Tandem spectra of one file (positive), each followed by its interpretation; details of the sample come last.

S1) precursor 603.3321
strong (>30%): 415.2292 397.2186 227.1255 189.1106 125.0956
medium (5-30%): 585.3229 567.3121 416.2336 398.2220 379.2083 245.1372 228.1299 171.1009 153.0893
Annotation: Best ion formula, uncertain: C30H51O12+. This ion alone may not settle the call. Observed at 349 s.

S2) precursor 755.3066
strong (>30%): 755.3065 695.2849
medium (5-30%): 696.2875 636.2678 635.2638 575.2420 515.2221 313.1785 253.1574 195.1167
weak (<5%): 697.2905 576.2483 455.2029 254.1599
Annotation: Neutral losses: C2H4O2 to 695.2849, C6H12O6 to 575.2420. No confident formula. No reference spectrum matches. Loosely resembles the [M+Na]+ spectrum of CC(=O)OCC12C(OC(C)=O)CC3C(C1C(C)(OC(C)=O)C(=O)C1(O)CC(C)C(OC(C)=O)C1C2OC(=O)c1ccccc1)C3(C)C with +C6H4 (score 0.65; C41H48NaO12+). Observed at 330 s.

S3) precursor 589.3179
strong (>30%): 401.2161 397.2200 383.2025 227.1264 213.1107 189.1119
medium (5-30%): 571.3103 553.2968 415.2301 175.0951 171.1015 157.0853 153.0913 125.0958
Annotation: Best ion formula, uncertain: C29H49O12+. Observed at 338 s.
Assigned peaks: m/z 571.3103 C29H47O11+ | m/z 415.2301 C21H35O8+ | m/z 401.2161 C20H33O8+ | m/z 397.2200 C21H33O7+ | m/z 227.1264 C12H19O4+ | m/z 189.1119 C9H17O4+ | m/z 171.1015 C9H15O3+ | m/z 157.0853 C8H13O3+ | m/z 153.0913 C9H13O2+ | m/z 125.0958 C8H13O+

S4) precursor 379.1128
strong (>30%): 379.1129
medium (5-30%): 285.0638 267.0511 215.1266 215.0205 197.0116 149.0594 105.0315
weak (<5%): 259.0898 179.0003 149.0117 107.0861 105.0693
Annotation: Best ion formula, uncertain: C20H20NaO6+. This scan alone may not settle the call. Observed at 337 s.

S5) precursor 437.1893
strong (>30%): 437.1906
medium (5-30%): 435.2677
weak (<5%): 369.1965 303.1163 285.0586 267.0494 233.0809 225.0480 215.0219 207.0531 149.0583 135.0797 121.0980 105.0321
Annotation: Best ion formula, uncertain: C24H30NaO6+. This scan alone may not settle the call. Observed at 348 s.

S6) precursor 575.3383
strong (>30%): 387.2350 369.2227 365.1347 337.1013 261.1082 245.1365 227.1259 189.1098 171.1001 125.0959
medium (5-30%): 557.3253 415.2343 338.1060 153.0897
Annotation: Best ion formula, uncertain: C29H51O11+. This scan alone may not settle the call. Much of the strong signal is not assigned to this ion. Observed at 345 s.

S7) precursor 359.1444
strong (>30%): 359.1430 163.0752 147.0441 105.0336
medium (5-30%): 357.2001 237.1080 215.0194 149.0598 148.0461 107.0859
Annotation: Formula candidates: C15H23N2O8+, score 0.29. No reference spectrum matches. Observed at 335 s.

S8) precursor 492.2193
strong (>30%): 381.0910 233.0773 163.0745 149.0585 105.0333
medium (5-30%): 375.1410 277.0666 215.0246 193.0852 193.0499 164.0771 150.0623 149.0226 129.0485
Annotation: Best ion formula, uncertain: C25H34NO9+. This ion alone may not settle the call. Observed at 342 s.

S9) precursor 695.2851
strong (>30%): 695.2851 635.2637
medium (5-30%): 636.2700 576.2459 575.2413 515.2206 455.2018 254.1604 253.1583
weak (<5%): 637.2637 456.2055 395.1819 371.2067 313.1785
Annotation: Best ion formula, uncertain: C32H48NaO15+. Observed at 330 s.
Assigned peaks: m/z 695.2851 C32H48NaO15+ (precursor) | m/z 635.2637 C30H44NaO13+ | m/z 575.2413 C26H39O14+ | m/z 455.2018 C24H32NaO7+ | m/z 395.1819 C22H28NaO5+

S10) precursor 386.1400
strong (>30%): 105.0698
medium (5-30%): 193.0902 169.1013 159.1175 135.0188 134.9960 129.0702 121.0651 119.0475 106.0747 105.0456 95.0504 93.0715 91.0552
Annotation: Fragments with one fitting formula: 93.0715 C7H9+, 91.0552 C7H7+. Formula candidates: C18H26Cl2N3O2+, score 0.15. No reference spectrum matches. Observed at 331 s.

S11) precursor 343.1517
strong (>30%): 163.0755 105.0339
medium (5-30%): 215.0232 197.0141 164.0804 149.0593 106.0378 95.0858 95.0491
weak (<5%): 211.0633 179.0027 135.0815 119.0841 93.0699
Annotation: Tentatively Di(propylene glycol) dibenzoate, CC(COCC(C)OC(=O)c1ccccc1)OC(=O)c1ccccc1 (C20H22O5, [M+H]+). Observed at 324 s.
Ranked candidates for C20H22O5 [M+H]+: Di(propylene glycol) dibenzoate, CC(COCC(C)OC(=O)c1ccccc1)OC(=O)c1ccccc1 (0.59) | 2-(2-benzoyloxypropoxy)propyl benzoate, CC(COC(=O)c1ccccc1)OCC(C)OC(=O)c1ccccc1 (0.11) | 3-(3-benzoyloxypropoxy)propyl benzoate, O=C(OCCCOCCCOC(=O)c1ccccc1)c1ccccc1 (0.10) | 2-(1-benzoyloxypropan-2-yloxy)propyl benzoate, CC(COC(=O)c1ccccc1)OC(C)COC(=O)c1ccccc1 (0.09) | other (0.11)
Assigned peaks: m/z 163.0755 C10H11O2+ | m/z 149.0593 C9H9O2+ | m/z 105.0339 C7H5O+ | m/z 95.0858 C7H11+ | m/z 95.0491 C6H7O+ | m/z 93.0699 C7H9+

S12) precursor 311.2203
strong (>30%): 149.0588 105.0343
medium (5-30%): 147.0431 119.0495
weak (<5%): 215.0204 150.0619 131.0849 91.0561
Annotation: The ion is C18H31O4+. This scan alone may not settle the call. Observed at 329 s.
Assigned peaks: m/z 149.0588 C9H9O2+ | m/z 147.0431 C9H7O2+ | m/z 119.0495 C8H7O+ | m/z 105.0343 C7H5O+ | m/z 91.0561 C7H7+

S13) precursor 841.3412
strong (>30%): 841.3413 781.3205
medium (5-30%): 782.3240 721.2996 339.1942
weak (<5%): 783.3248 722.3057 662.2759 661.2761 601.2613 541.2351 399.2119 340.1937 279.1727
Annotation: Neutral losses: C2H4O2 to 781.3205, C6H12O6 to 661.2761. No confident formula. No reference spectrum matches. Observed at 340 s.

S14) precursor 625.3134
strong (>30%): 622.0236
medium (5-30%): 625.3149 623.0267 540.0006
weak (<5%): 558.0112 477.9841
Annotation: Best ion formula, uncertain: C30H50NaO12+. This scan alone may not settle the call. Much of the strong signal is not assigned to this ion. Observed at 350 s.

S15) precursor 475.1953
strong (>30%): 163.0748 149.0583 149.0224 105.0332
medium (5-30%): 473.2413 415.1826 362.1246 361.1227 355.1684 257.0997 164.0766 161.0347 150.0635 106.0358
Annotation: Best ion formula, uncertain: C25H31O9+. This ion alone may not settle the call. Observed at 343 s.

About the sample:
Sample origin: Homo sapiens
Instrument: maXis
Preparation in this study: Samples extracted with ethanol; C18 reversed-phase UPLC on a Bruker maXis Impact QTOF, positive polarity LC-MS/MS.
Material: feces
Clinical group: healthy late preterm infant
Method: C18 RP-UPLC maXis Impact positive mode
Repository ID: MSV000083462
